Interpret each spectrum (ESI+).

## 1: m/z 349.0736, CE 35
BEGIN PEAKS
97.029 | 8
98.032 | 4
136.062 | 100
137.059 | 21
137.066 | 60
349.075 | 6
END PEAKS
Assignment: [M+H]+ of C10H14N5O7P; a weak lead is adenosine 5'-monophosphate, Nc1ncnc2c1ncn2C1OC(COP(=O)(O)O)C(O)C1O or something close to it. What was isolated is the M+1 isotope of that ion. Confidence 0.59. Elutes at 1.1 min.

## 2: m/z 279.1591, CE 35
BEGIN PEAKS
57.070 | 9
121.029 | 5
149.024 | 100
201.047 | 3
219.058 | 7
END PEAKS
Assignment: [M+H]+ of C16H22O4; probably Dibutyl phthalate, CCCCOC(=O)c1ccccc1C(=O)OCCCC or a near isomer. Likely class: Benzene and substituted derivatives. Confidence 0.82. Elutes at 1.1 min.
Peaks: m/z 149.024 C8H5O3+ | m/z 121.029 C7H5O2+ | m/z 57.070 C4H9+
Ranked candidates for C16H22O4 [M+H]+: Dibutyl phthalate, CCCCOC(=O)c1ccccc1C(=O)OCCCC (0.82) | Diisobutyl phthalate, CC(C)COC(=O)c1ccccc1C(=O)OCC(C)C (0.06) | other (0.12)

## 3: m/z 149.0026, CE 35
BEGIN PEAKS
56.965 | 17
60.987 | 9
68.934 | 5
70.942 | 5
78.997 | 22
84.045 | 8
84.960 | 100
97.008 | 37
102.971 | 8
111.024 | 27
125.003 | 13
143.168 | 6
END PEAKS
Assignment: Probably not a sample metabolite as such: calcium adduct ion, CaC5H5N2O+. Confidence 0.70. Elutes at 1.1 min.

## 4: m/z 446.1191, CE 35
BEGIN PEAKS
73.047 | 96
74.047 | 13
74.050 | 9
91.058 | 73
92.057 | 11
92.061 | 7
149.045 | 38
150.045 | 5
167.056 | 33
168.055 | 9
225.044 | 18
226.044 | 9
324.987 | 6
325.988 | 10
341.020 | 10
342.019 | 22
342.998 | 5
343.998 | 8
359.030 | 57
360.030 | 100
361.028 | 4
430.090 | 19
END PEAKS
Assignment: Reads as siloxane background ion. Confidence 0.95. Elutes at 1.1 min.

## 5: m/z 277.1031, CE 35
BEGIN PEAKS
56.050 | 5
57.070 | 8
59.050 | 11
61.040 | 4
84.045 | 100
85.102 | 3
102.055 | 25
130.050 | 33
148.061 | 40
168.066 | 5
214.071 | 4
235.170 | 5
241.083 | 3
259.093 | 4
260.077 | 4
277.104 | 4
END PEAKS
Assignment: Likely .gamma.-Glutamyl-L-glutamic Acid, NC(CCC(=O)NC(CCC(=O)O)C(=O)O)C(=O)O (C10H16N2O7, [M+H]+). Likely class: Carboxylic acids and derivatives. Confidence 0.81. Elutes at 1.1 min.
Peaks: m/z 277.104 precursor | m/z 260.077 C10H14NO7+ | m/z 214.071 C9H12NO5+ | m/z 168.066 C8H10NO3+ | m/z 148.061 C5H10NO4+ | m/z 130.050 C5H8NO3+ | m/z 102.055 C4H8NO2+ | m/z 84.045 C4H6NO+ | m/z 59.050 C3H7O+ | m/z 57.070 C4H9+ | m/z 56.050 C3H6N+
Ranked candidates for C10H16N2O7 [M+H]+: .gamma.-Glutamyl-L-glutamic Acid, NC(CCC(=O)NC(CCC(=O)O)C(=O)O)C(=O)O (0.81) | Glu-glu, NC(CCC(=O)O)C(=O)NC(CCC(=O)O)C(=O)O (0.05) | other (0.14)

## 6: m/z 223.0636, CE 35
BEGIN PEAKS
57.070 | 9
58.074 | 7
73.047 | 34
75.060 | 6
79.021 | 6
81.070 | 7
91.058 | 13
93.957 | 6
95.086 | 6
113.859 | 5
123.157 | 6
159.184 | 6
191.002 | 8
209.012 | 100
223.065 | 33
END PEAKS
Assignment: Reads as metal adduct ion. Confidence 0.55. Elutes at 1.1 min.

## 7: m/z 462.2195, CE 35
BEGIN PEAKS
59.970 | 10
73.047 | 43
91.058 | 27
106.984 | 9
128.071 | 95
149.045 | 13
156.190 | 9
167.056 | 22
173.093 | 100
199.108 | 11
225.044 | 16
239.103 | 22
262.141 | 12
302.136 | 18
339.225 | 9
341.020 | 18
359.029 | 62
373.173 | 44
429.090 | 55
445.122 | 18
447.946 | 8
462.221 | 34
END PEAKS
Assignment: Reads as siloxane background ion. Confidence 0.95. Elutes at 1.1 min.

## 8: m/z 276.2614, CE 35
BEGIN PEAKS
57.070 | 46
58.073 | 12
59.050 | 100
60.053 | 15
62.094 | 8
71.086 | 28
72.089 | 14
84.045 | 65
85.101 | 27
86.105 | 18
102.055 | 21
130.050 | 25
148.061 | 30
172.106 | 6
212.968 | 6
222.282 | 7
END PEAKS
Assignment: Composition C16H35O3+; not identified further. What was isolated is the M+1 isotope of that ion. Elutes at 1.1 min.

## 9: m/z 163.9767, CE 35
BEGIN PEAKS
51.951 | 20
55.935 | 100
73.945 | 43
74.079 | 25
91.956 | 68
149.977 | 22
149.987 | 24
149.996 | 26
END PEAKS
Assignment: Reads as inorganic or metal-containing ion. Confidence 0.80. Elutes at 1.1 min.

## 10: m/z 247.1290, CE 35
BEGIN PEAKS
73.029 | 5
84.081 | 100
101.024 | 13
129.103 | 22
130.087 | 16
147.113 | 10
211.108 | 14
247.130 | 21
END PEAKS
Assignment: Likely 6-amino-2-(3-carboxypropanoylamino)hexanoic acid, NCCCCC(NC(=O)CCC(=O)O)C(=O)O (C10H18N2O5, [M+H]+). Likely class: Carboxylic acids and derivatives. Confidence 0.71. Elutes at 1.1 min.
Peaks: m/z 247.130 precursor | m/z 211.108 C10H15N2O3+ | m/z 147.113 C6H15N2O2+ | m/z 130.087 C6H12NO2+ | m/z 129.103 C6H13N2O+ | m/z 101.024 C4H5O3+ | m/z 84.081 C5H10N+ | m/z 73.029 C3H5O2+
Ranked candidates for C10H18N2O5 [M+H]+: 6-amino-2-(3-carboxypropanoylamino)hexanoic acid, NCCCCC(NC(=O)CCC(=O)O)C(=O)O (0.71) | other (0.29)

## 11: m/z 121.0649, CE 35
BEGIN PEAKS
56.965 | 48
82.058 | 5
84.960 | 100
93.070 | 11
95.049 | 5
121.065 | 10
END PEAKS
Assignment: Tentative composition C8H9O+. This spectrum alone may not be enough to confirm it. Some main peaks are unassigned, so the spectrum may be mixed. The spectrum may be mixed. Elutes at 1.1 min.

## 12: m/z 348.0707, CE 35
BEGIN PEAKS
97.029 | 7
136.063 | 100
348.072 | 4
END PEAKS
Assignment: [M+H]+ of C10H14N5O7P; probably adenosine 5'-monophosphate, Nc1ncnc2c1ncn2C1OC(COP(=O)(O)O)C(O)C1O or a near isomer. Confidence 0.81. Elutes at 1.1 min.
Peaks: m/z 348.072 precursor | m/z 136.063 C5H6N5+ | m/z 97.029 C5H5O2+
Ranked candidates: adenosine 5'-monophosphate, Nc1ncnc2c1ncn2C1OC(COP(=O)(O)O)C(O)C1O as [M+H]+ (0.41) | 2'-Adenylic acid, Nc1ncnc2c1ncn2C1OC(CO)C(O)C1OP(=O)(O)O as [M+H]+ (0.11) | 3'-AMP, Nc1ncnc2c1ncn2C1OC(CO)C(OP(=O)(O)O)C1O as [M+H]+ (0.05) | Nc1ncnc2c1ncn2C1OC(CO)C(O[P+](O)(O)O)C1O as [M]+ (0.03) | other (0.40)

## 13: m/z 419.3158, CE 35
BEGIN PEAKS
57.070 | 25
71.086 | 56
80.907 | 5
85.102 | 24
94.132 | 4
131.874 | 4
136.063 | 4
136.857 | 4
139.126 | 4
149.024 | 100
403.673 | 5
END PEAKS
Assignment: Ranked ion formulas (unconfirmed): C26H43O4+ 0.85. The first would be C26H42O4 as [M+H]+. If C26H43O4+: peaks explained: 149.024 C8H5O3+, 85.102 C6H13+, 71.086 C5H11+, 57.070 C4H9+. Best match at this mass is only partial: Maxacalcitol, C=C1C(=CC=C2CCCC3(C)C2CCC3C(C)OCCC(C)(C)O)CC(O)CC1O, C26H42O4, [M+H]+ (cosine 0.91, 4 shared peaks). Elutes at 1.2 min.

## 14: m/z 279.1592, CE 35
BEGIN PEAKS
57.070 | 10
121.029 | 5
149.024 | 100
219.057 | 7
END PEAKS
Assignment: [M+H]+ of C16H22O4; probably Dibutyl phthalate, CCCCOC(=O)c1ccccc1C(=O)OCCCC or a near isomer. Likely class: Benzene and substituted derivatives. Confidence 0.81. Elutes at 1.2 min.
Peaks: m/z 149.024 C8H5O3+ | m/z 121.029 C7H5O2+ | m/z 57.070 C4H9+
Ranked candidates for C16H22O4 [M+H]+: Dibutyl phthalate, CCCCOC(=O)c1ccccc1C(=O)OCCCC (0.81) | Diisobutyl phthalate, CC(C)COC(=O)c1ccccc1C(=O)OCC(C)C (0.06) | other (0.13)

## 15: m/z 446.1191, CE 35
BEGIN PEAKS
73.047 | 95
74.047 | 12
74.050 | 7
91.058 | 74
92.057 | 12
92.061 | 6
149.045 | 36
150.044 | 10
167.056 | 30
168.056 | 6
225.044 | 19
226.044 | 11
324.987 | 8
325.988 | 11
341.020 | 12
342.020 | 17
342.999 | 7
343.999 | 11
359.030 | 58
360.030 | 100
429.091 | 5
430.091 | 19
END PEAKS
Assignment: Reads as siloxane background ion. Confidence 0.95. Elutes at 1.2 min.

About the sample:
Sample origin: Vibrio cholerae
MS platform: Thermo Fusion Orbitrap
Strain: N16961 background
Method: rp pos
Material: bacterial cells
Sample: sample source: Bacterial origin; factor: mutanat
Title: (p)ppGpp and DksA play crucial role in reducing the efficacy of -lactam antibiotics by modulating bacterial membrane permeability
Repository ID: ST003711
